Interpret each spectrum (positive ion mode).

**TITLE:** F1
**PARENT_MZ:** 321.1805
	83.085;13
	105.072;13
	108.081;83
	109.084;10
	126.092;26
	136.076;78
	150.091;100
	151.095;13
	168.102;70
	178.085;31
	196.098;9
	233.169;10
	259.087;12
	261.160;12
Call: Losses from the precursor: C2H4O2 to 261.160. Main product ions: 168.102 C9H14NO2+, 150.091 C9H12NO+, 136.076 C8H10NO+, 108.081 C7H10N+. Ion C17H25N2O4+, likely [M+H]+ of C17H24N2O4; structure open. Observed at 238 s.

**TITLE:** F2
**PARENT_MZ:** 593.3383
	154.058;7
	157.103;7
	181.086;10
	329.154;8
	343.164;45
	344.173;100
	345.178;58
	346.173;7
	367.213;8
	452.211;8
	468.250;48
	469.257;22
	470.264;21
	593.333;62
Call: Peaks explained: 470.264 C26H36N3O5+, 469.257 C28H37O6+, 345.178 C14H25N4O6+, 329.154 C23H21O2+. Ion C33H45N4O6+, likely [M+H]+ of C33H44N4O6; structure open. Likely class: Tetrapyrroles and derivatives. Observed at 247 s.
Candidates for C33H44N4O6 [M+H]+, with the chance of each: 0.12 CCC1=C(C)C(=O)NC1CC1=NC(=Cc2[nH]c(CC3NC(=O)C(CC)C3C)c(C)c2CCC(=O)O)C(CCC(=O)O)=C1C (in silico); 0.04 CCC=C(C)C(Cc1[nH]c(C=C2N=C(CC3NC(=O)C(C)=C3CC)C(C)=C2CCC(=O)O)c(CCC(=O)O)c1C)NC=O; 0.84 none of these

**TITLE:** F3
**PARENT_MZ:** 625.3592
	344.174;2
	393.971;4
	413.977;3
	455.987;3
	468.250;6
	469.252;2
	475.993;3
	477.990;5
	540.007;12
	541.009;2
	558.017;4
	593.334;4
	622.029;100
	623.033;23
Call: The ion is C34H49N4O7+. A better scan would help confirm this. Some main peaks are unassigned, so the spectrum may be mixed. Observed at 248 s.

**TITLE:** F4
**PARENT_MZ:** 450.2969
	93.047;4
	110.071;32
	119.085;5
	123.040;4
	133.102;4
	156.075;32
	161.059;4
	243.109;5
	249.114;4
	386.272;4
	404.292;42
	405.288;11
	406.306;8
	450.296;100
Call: Losses from the precursor: CO2 to 406.306, CH2O2 to 404.292. Main product ions: 406.306 C23H40N3O3+, 404.292 C23H38N3O3+, 249.114 C14H17O4+, 133.102 C10H13+, 119.085 C9H11+, 110.071 C5H8N3+. Ion C24H40N3O5+, likely [M+H]+ of C24H39N3O5; structure open. Likely class: Carboxylic acids and derivatives. Observed at 251 s.

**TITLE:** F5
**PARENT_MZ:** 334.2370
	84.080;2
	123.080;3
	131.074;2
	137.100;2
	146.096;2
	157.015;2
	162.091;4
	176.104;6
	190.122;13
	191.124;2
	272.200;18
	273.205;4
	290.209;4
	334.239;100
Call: Ion C20H32NO3+, likely [M+H]+ of C20H31NO3; structure open. Observed at 256 s.

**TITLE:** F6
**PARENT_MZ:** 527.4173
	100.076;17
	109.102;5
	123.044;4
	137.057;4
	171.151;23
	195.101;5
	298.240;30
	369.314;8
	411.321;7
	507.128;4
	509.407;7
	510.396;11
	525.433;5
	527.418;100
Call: Losses from the precursor: H2O to 509.407. Ion C28H55N4O5+, likely [M+H]+ of C28H54N4O5; structure open. A better scan would help confirm this. Observed at 260 s.

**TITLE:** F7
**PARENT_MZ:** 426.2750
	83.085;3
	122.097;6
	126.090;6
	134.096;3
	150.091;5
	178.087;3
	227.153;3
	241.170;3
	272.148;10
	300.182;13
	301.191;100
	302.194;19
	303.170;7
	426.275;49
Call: Ion formula probably C25H36N3O3+. Observed at 264 s.

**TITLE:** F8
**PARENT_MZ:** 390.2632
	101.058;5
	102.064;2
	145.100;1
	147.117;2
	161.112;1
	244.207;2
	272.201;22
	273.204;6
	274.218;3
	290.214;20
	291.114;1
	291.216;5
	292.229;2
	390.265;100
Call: Ion C23H36NO4+, likely [M+H]+ of C23H35NO4; structure open. Observed at 266 s.

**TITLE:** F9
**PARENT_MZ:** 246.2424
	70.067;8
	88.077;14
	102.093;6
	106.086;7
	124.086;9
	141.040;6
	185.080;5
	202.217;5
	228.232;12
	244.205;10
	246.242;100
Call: Losses from the precursor: H2O to 228.232. The ion is C14H32NO2+. A better scan would help confirm this. Observed at 271 s.

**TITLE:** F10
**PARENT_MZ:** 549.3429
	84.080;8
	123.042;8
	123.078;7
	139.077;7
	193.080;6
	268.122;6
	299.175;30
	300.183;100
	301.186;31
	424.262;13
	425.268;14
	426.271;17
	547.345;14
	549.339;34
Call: Fragments with one fitting formula: 139.077 C8H11O2+, 84.080 C5H10N+. Formula: undetermined. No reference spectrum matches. Observed at 276 s.

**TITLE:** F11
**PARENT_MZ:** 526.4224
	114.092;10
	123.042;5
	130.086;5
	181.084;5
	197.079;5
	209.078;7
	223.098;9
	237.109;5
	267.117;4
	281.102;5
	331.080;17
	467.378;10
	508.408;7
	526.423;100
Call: Formula: undetermined. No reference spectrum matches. Observed at 282 s.

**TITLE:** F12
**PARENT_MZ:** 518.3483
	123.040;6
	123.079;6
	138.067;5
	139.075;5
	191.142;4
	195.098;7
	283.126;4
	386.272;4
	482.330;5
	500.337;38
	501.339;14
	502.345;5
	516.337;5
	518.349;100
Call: Losses from the precursor: H2O to 500.337. Ion formula probably C30H48NO6+. A better scan would help confirm this. Observed at 305 s.

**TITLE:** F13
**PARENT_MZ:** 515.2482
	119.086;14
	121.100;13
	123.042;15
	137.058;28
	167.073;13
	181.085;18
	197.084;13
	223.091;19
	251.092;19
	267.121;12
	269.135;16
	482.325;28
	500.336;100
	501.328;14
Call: Fragments with one fitting formula: 119.086 C9H11+. Formula: undetermined. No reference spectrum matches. Observed at 305 s.

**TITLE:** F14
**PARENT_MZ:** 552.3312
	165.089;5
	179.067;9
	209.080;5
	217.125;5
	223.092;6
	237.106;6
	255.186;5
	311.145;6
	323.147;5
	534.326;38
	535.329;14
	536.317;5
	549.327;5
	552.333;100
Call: Ion formula probably C33H46NO6+. A better scan would help confirm this. Observed at 307 s.

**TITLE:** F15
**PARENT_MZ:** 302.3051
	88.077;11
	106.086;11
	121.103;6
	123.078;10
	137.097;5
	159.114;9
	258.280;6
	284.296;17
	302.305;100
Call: Losses from the precursor: H2O to 284.296. Fragment formulas: 284.296 C18H38NO+, 258.280 C16H36NO+, 106.086 C4H12NO2+. Ion C18H40NO2+, likely [M+H]+ of C18H39NO2; structure open. Observed at 351 s.

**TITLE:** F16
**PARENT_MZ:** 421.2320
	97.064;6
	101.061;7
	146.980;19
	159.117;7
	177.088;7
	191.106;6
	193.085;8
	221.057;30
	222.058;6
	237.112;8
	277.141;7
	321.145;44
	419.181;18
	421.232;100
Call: [M+Na]+ of C18H39O7P, probably Tri(butoxyethyl)phosphate, CCCCOCCOP(=O)(OCCOCCCC)OCCOCCCC. Likely class: Organic phosphoric acids and derivatives. Observed at 397 s.
Candidates for C18H39O7P [M+Na]+, with the chance of each: 0.87 Tri(butoxyethyl)phosphate, CCCCOCCOP(=O)(OCCOCCCC)OCCOCCCC; 0.13 none of these

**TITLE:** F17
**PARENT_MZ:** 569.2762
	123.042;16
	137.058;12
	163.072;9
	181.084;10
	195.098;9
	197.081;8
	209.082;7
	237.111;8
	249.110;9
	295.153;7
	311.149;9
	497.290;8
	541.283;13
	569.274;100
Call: Losses from the precursor: CO to 541.283. Tentatively C=CC1C2=Cc3[nH]c(c(CCC(=O)O)c3C)C=c3[nH]c(c(C)c3CCC(=O)O)=Cc3[nH]c(c(=CO)c3C)=CC(=C1C)N2 (C33H36N4O5, [M+H]+). A better scan would help confirm this. Observed at 398 s.
Candidates for C33H36N4O5 [M+H]+, with the chance of each: 0.54 C=CC1C2=Cc3[nH]c(c(CCC(=O)O)c3C)C=c3[nH]c(c(C)c3CCC(=O)O)=Cc3[nH]c(c(=CO)c3C)=CC(=C1C)N2; 0.46 none of these

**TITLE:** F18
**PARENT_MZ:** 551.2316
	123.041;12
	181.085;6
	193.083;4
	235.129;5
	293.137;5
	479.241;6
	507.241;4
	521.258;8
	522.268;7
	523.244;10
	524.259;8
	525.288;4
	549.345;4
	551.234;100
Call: Losses from the precursor: CO2 to 507.241. Formula: undetermined. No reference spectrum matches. Observed at 402 s.

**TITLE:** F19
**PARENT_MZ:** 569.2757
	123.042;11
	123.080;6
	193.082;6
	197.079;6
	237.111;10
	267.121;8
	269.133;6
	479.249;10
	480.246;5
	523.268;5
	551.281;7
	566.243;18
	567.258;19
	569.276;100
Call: Losses from the precursor: CH2O2 to 523.268. Ion formula probably C33H37N4O5+. A better scan would help confirm this. Observed at 421 s.

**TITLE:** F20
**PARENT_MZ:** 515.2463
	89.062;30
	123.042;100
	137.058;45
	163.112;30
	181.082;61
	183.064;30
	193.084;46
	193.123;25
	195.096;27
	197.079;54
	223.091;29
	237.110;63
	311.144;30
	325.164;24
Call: Ion formula probably C23H40NaO11+. A better scan would help confirm this. Observed at 424 s.

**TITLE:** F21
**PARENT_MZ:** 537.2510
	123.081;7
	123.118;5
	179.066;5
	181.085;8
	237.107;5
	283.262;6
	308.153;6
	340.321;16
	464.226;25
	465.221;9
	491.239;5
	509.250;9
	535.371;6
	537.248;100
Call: Ion C32H33N4O4+, likely [M+H]+ of C32H32N4O4; structure open. A better scan would help confirm this. Observed at 443 s.
Candidates for C32H32N4O4 [M+H]+, with the chance of each: 0.08 C=Cc1c(C)c2cc3nc(cc4[nH]c(cc5nc(cc1[nH]2)C(C)=C5CC)c(C)c4C(=O)O)C(CCC(=O)O)=C3C; 0.04 CCC1=C(C)C2=CC3=NC(=CC4=NC(=CC5=NC(=CC1=N2)C(C)=C5)C(C)=C4CCC(=O)O)C(CCC(=O)O)=C3C; 0.88 none of these

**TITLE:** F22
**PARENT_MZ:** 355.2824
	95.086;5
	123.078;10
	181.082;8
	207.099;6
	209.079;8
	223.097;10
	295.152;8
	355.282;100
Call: Ion formula probably C21H39O4+. A better scan would help confirm this. Observed at 448 s.

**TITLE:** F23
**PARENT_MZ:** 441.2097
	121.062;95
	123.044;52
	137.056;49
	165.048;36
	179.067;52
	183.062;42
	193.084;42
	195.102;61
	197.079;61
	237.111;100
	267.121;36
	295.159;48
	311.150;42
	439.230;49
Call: Ion C20H34NaO9+, likely [M+Na]+ of C20H34O9; structure open. A better scan would help confirm this. Observed at 451 s.

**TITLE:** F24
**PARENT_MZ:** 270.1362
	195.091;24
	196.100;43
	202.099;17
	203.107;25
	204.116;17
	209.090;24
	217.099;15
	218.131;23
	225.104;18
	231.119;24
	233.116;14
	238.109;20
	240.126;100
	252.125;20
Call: Losses from the precursor: H2O to 252.125, CH2O to 240.126, CH4O to 238.109. Ranked ion formulas (unconfirmed): C13H21ClN3O+ (68% of fragment height). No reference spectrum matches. Observed at 467 s.

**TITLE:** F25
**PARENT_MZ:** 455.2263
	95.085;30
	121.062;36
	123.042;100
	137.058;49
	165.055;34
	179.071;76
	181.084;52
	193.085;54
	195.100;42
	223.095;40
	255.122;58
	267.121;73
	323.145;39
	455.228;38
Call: Fragments with one fitting formula: 95.085 C7H11+. Ranked ion formulas (unconfirmed): C21H36NaO9+ (92% of fragment height). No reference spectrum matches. Observed at 473 s.

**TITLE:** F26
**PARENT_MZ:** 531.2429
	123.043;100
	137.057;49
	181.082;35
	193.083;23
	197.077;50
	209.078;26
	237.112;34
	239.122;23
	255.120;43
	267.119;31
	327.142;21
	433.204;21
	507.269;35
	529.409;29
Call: Ion formula probably C25H39O12+. A better scan would help confirm this. Some main peaks are unassigned, so the spectrum may be mixed. Observed at 505 s.

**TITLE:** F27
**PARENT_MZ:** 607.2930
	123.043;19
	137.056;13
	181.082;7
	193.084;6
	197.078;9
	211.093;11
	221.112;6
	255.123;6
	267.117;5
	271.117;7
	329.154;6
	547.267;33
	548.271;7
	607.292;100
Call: Ion formula probably C36H39N4O5+. A better scan would help confirm this. Observed at 525 s.

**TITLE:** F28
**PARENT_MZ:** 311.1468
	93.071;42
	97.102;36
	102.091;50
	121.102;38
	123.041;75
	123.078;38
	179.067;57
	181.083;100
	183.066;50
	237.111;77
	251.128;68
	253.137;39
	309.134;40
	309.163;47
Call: Ion formula probably C16H23O6+. A better scan would help confirm this. Observed at 544 s.

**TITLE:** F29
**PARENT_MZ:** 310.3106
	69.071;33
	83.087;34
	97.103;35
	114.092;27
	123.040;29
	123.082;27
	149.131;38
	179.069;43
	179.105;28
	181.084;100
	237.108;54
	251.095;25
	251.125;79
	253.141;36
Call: Assigned ions: 114.092 C6H12NO+, 97.103 C7H13+, 69.071 C5H9+. Ion formula probably C20H40NO+. Some main peaks are unassigned, so the spectrum may be mixed. Observed at 548 s.

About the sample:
Organism: Ceratotherium simum simum
Acquired on: maXis
Preparation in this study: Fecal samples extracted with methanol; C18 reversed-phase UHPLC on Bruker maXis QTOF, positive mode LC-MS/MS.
Run details: material: feces; extract: methanol; method: C18 UHPLC, Bruker maXis QTOF, positive mode
Study: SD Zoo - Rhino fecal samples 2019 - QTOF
